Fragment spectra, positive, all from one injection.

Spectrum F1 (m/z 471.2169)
- 50-100%: 471.2208 [C21H36NaO10+ precursor]
- 0-15%: 81.0326 129.0508 135.1190 161.0587 [C8H10NaO2+] 187.1106 [C11H16NaO+] 205.0496 208.0929 227.0898 [C9H16NaO5+] 227.1304 [C12H19O4+] 228.1050 245.1382 267.1192 [C12H20NaO5+] 268.1206 273.0692 279.0473 279.1084 282.1124 288.0874 300.1182 309.1235 396.1419 413.1995 425.2015 426.1455 426.6537 427.2137 430.2220
Assignment: Best ion formula, uncertain: C21H36NaO10+. A better scan would help confirm this. Elutes at 251 s.

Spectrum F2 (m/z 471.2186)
- 50-100%: 471.2206 [C21H36NaO10+ precursor]
- 0-15%: 111.0463 119.0849 121.0995 157.1050 161.0603 [C10H9O2+] 183.1185 [C14H15+] 187.0972 [C9H15O4+] 213.0904 218.9946 225.1248 227.0904 229.0903 242.0856 245.1379 246.1441 267.1232 268.1222 291.1041 [C10H20NaO8+] 355.2000 [C15H31O9+] 369.2074 396.1438 419.1808 425.2028 429.1745 [C18H30NaO10+] 454.1757 455.2185 467.9073
Assignment: Best ion formula, uncertain: C21H36NaO10+. A better scan would help confirm this. Elutes at 253 s.

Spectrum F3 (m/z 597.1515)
- 50-100%: 310.0712
- 15-50%: 288.0860 311.0695 337.1058 573.1711
- 0-15%: 121.1044 133.0671 147.0440 [C9H7O2+] 159.0116 201.8976 232.0993 [C13H14NO3+] 247.0813 273.0650 316.0493 328.0806 337.1818 338.1104 385.1666 391.0364 457.1939 510.1806 518.1351 535.2366 541.0838 [C26H18N2NaO10+] 555.2349 558.1696 569.0980 595.2864
Assignment: The ion is C30H26N2NaO10+. A better scan would help confirm this. Elutes at 253 s.

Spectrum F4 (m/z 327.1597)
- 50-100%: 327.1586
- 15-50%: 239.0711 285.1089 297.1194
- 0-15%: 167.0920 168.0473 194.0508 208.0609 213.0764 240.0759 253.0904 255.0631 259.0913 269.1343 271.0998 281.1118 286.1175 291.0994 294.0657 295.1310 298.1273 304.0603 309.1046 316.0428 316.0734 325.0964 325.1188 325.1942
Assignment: Best ion formula, uncertain: C20H23O4+. Elutes at 253 s.

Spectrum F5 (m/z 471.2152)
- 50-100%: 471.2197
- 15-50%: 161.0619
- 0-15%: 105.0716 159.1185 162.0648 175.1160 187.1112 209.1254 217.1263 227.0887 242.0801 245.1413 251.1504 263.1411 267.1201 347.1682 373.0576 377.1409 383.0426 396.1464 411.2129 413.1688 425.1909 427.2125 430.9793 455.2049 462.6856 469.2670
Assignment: Best ion formula, uncertain: C21H36NaO10+. A better scan would help confirm this. Elutes at 254 s.

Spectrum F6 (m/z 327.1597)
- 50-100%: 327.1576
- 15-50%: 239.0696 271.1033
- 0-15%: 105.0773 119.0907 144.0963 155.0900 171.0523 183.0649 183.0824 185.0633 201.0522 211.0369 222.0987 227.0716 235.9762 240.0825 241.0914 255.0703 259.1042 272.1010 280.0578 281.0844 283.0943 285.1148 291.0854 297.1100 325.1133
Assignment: Best ion formula, uncertain: C20H23O4+. Elutes at 256 s.

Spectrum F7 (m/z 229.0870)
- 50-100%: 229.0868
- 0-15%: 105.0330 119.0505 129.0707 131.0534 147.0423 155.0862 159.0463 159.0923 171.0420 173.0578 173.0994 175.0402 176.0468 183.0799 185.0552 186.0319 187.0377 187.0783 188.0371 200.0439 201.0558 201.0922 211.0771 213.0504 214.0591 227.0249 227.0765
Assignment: The ion is C14H13O3+. Elutes at 257 s.

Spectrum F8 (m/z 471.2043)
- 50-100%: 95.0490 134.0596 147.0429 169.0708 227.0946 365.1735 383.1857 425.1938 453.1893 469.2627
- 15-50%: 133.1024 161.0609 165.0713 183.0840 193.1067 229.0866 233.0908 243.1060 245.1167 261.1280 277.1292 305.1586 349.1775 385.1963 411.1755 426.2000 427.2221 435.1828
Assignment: Best ion formula, uncertain: C26H31O8+. A better scan would help confirm this. Elutes at 259 s.

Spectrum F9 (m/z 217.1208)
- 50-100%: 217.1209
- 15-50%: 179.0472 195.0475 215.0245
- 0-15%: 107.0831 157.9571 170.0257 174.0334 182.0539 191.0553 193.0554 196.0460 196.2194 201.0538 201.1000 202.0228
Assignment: Best ion formula, uncertain: C12H18NaO2+. Another ion of the same compound would help confirm this. Elutes at 260 s.

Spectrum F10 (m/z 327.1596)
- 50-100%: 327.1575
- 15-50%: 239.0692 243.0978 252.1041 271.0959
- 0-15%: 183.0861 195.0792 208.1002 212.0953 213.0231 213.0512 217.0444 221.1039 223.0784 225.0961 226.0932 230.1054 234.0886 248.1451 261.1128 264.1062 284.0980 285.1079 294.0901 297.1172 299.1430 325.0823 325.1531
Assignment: Best ion formula, uncertain: C20H23O4+. Elutes at 261 s.

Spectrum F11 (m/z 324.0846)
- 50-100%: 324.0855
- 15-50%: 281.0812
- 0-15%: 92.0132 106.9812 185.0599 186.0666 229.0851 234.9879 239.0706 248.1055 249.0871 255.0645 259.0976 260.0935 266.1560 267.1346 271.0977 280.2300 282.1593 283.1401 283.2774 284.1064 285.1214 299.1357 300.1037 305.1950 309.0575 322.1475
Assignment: The ion is C16H15NNaO5+. Another ion of the same compound would help confirm this. Elutes at 263 s.

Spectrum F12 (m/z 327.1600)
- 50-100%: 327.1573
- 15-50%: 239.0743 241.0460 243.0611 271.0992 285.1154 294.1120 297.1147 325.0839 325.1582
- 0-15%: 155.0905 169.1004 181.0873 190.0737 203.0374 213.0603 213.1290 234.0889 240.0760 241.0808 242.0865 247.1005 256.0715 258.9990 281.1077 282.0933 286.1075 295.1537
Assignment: Best ion formula, uncertain: C20H23O4+. Some main peaks are unassigned, so the spectrum may be mixed. Elutes at 264 s.

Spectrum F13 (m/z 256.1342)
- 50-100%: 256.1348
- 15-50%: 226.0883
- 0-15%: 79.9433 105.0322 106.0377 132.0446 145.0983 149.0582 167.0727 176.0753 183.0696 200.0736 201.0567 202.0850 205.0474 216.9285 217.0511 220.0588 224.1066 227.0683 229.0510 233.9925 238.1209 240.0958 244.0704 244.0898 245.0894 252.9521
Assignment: Best ion formula, uncertain: C16H18NO2+. Elutes at 265 s.

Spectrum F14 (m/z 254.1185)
- 50-100%: 105.0338 [C7H5O+] 254.1190 [C16H16NO2+ precursor]
- 0-15%: 106.0372
Assignment: The ion is C16H16NO2+. A better scan would help confirm this. Elutes at 266 s.

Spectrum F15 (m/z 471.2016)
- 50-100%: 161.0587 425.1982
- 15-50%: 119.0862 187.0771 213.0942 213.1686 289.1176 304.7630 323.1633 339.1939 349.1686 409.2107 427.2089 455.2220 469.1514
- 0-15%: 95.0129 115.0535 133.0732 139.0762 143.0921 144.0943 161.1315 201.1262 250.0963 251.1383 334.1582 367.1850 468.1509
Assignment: Precursor loses CH2O2 to 425.1982. By mass alone: 143.0921 C5H11N4O+, 119.0862 C9H11+. No formula scored well. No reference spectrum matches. Elutes at 266 s.

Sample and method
Species: Citrus sinensis
Acquired on: maXis 4G
Preparation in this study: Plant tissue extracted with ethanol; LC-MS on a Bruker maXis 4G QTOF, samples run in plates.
Run details: material: Roots; strain: Hamlin; hlb disease rating: 1; genotype: rootstock: Swingle
Dataset: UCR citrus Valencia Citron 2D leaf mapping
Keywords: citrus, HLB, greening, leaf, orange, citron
